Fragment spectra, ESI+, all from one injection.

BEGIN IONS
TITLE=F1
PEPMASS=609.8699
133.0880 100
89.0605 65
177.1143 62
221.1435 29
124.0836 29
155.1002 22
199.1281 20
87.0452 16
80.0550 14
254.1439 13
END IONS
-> By mass alone: 89.0605 C4H9O2+, 87.0452 C4H7O2+. No confident formula. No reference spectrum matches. RT = 242 s

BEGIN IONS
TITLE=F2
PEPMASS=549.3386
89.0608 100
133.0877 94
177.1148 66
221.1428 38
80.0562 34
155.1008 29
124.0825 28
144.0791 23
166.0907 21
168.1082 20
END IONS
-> By mass alone: 89.0608 C4H9O2+. No confident formula. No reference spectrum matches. RT = 237 s

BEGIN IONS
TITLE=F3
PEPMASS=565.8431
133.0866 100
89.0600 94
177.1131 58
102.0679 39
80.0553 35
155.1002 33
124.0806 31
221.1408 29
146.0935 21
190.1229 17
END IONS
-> By mass alone: 89.0600 C4H9O2+. No confident formula. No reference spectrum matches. RT = 240 s

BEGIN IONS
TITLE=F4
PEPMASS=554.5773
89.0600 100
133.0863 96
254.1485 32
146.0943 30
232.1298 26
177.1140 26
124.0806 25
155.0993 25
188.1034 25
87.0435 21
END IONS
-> By mass alone: 89.0600 C4H9O2+, 87.0435 C4H7O2+. No confident formula. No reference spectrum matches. RT = 238 s

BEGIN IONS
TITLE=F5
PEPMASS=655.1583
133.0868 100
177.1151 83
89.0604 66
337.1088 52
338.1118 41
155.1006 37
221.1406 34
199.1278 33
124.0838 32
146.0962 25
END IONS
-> By mass alone: 146.0962 C10H12N+, 89.0604 C4H9O2+. No confident formula. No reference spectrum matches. RT = 245 s

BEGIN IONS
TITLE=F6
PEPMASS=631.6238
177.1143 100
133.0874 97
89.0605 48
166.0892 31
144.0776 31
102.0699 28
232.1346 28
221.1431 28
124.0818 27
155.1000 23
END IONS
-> By mass alone: 89.0605 C4H9O2+. No confident formula. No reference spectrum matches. RT = 243 s

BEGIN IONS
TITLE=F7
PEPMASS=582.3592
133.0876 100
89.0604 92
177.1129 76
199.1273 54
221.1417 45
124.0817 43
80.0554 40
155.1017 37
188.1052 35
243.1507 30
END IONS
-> By mass alone: 89.0604 C4H9O2+. No confident formula. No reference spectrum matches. RT = 240 s

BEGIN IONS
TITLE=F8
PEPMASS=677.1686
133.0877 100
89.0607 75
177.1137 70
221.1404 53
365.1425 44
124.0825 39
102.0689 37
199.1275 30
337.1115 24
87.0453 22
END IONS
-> By mass alone: 89.0607 C4H9O2+, 87.0453 C4H7O2+. No confident formula. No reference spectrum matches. RT = 247 s

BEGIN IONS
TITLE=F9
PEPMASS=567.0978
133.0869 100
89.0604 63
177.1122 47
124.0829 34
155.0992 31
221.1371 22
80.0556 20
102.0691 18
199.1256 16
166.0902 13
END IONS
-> By mass alone: 89.0604 C4H9O2+. No confident formula. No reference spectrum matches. RT = 240 s

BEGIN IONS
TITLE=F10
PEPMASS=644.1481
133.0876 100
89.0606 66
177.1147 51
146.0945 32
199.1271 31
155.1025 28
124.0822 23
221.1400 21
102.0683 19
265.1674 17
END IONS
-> By mass alone: 89.0606 C4H9O2+. No confident formula. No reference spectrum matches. RT = 245 s

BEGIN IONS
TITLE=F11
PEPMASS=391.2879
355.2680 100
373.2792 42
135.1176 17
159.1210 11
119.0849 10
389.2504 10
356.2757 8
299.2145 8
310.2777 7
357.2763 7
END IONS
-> Composition C24H39O4+; not identified further. This scan alone may not settle the call. RT = 241 s

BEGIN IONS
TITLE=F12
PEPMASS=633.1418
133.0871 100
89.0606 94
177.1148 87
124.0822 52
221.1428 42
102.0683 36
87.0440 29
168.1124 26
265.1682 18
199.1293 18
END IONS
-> By mass alone: 89.0606 C4H9O2+, 87.0440 C4H7O2+. No confident formula. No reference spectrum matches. RT = 245 s

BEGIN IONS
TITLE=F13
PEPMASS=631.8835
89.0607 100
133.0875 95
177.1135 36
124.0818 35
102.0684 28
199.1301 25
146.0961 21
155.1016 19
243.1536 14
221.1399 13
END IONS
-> By mass alone: 146.0961 C10H12N+, 89.0607 C4H9O2+. No confident formula. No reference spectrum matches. RT = 244 s

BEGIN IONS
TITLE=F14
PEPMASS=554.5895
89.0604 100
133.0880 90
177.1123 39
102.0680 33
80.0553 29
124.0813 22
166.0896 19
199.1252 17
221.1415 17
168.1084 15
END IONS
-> By mass alone: 89.0604 C4H9O2+. No confident formula. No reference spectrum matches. RT = 238 s

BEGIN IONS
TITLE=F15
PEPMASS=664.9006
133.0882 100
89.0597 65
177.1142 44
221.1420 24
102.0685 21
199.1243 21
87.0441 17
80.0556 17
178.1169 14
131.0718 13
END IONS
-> By mass alone: 89.0597 C4H9O2+, 87.0441 C4H7O2+. No confident formula. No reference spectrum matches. RT = 246 s

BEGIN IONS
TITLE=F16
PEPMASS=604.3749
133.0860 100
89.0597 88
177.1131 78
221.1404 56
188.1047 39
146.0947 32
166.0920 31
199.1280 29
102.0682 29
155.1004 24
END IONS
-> Tentative composition C30H54NO11+. This scan alone may not settle the call. RT = 242 s.
Peaks: 89.0597: C4H9O2+ | 133.0860: C6H13O3+ | 177.1131: C8H17O4+

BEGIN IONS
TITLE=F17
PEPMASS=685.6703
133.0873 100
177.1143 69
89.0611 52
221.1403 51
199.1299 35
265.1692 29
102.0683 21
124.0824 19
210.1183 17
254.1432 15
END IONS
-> By mass alone: 89.0611 C4H9O2+. No confident formula. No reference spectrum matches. RT = 247 s

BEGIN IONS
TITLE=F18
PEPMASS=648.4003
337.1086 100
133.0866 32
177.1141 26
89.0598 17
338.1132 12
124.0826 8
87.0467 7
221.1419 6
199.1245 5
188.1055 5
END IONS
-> By mass alone: 133.0866 C6H13O3+, 89.0598 C4H9O2+. No confident formula. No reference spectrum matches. RT = 245 s

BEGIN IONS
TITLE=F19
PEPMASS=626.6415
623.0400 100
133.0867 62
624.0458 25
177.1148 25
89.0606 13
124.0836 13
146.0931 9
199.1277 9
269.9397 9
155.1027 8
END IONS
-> By mass alone: 133.0867 C6H13O3+, 89.0606 C4H9O2+. No confident formula. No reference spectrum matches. RT = 244 s

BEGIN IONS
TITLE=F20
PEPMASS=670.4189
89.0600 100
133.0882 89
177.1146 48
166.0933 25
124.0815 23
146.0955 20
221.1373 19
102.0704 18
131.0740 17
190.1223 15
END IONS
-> By mass alone: 89.0600 C4H9O2+. No confident formula. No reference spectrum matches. RT = 246 s

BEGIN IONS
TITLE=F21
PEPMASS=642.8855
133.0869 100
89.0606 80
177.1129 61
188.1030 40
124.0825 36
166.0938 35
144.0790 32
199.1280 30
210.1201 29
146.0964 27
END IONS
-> By mass alone: 146.0964 C10H12N+, 89.0606 C4H9O2+. No confident formula. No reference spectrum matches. RT = 244 s

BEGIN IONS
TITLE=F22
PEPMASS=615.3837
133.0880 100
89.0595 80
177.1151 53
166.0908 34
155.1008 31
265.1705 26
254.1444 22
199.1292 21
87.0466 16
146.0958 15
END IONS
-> By mass alone: 89.0595 C4H9O2+. No confident formula. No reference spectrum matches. RT = 243 s

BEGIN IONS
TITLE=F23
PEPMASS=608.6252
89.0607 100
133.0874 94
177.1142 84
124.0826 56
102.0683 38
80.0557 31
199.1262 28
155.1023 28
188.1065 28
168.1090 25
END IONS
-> By mass alone: 89.0607 C4H9O2+. No confident formula. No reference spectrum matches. RT = 242 s

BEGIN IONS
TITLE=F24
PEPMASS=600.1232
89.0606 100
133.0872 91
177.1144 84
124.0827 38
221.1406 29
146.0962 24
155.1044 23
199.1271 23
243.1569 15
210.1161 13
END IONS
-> By mass alone: 146.0962 C10H12N+, 89.0606 C4H9O2+. No confident formula. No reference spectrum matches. RT = 242 s

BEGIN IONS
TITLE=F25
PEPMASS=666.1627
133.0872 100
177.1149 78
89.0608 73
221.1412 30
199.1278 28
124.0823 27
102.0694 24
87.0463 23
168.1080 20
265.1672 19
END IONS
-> By mass alone: 89.0608 C4H9O2+. No confident formula. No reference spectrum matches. RT = 246 s

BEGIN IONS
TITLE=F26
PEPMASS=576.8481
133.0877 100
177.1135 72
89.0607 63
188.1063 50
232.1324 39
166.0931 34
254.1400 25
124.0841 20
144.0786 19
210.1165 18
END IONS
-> By mass alone: 89.0607 C4H9O2+. No confident formula. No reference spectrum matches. RT = 239 s

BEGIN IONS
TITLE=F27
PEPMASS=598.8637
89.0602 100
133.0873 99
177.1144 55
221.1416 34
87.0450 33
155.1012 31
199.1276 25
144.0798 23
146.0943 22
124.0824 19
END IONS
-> By mass alone: 89.0602 C4H9O2+, 87.0450 C4H7O2+. No confident formula. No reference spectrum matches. RT = 241 s

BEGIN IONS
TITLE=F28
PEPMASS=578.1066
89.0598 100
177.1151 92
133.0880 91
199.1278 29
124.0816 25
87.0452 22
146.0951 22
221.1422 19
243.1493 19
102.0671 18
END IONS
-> By mass alone: 89.0598 C4H9O2+, 87.0452 C4H7O2+. No confident formula. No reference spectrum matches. RT = 240 s

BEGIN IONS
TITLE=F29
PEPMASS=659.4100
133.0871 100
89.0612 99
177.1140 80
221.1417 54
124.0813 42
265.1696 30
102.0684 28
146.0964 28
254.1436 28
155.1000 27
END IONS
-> By mass alone: 146.0964 C10H12N+. No confident formula. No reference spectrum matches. RT = 246 s

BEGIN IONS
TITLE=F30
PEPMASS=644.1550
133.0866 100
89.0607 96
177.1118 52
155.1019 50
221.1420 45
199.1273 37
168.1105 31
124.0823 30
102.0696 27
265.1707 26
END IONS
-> By mass alone: 89.0607 C4H9O2+. No confident formula. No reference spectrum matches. RT = 246 s

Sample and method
Organism: Homo sapiens
MS platform: impact
Clinical group: healthy
Method: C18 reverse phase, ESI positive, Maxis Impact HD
Extract: ethanol-water (9:1)
Time: day 18
Material: feces
Data set: Malawi Legume Study
MassIVE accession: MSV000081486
